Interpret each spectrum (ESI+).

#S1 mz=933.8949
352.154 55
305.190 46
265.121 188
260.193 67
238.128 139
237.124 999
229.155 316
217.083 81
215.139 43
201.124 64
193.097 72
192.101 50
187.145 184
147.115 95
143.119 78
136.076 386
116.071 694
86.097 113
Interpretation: Fragments with one fitting formula: 116.071 C5H10NO2+, 86.097 C5H12N+. Formula: undetermined. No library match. Eluted at 296 s.

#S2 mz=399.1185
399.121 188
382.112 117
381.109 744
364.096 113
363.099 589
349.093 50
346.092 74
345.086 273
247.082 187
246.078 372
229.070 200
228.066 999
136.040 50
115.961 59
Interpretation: Losses from the precursor: H2O to 381.109, 2 H2O to 363.099, 3 H2O to 345.086. Likely formula C20H18N2O7 ([M+H]+, ion C20H19N2O7+). Likely class: Benzene and substituted derivatives. Eluted at 195 s.

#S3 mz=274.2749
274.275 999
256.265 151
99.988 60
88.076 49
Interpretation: Losses from the precursor: H2O to 256.265. Ion formula C16H36NO2+; adduct and structure open. Eluted at 316 s.
Structure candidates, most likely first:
- Palmitic acid, CCCCCCCCCCCCCCCC(=O)O as [M+NH4]+, p=30%
- Lauryldiethanolamine, CCCCCCCCCCCCN(CCO)CCO as [M+H]+, p=5%
- not listed, p=65%

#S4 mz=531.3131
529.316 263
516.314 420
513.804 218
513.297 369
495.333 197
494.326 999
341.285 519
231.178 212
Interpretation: Ion formula probably C26H47N2O7S+. This scan alone may not settle the call. Much of the strong signal is not assigned to this ion. Eluted at 420 s.

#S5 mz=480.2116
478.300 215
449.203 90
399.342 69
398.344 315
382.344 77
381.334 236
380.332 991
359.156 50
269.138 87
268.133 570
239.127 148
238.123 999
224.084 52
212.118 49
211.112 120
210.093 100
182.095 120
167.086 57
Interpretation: Ion formula probably C28H32ClN2O3+. What was isolated is the M+1 isotope of that ion. Eluted at 266 s.

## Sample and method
Source: Homo sapiens
MS platform: impact
Sample: clinical group: Crohn's disease; material: feces; treatment: surgery (ileocolonic resection or colectomy)
Data set: SEED Grants - IBD Fecal
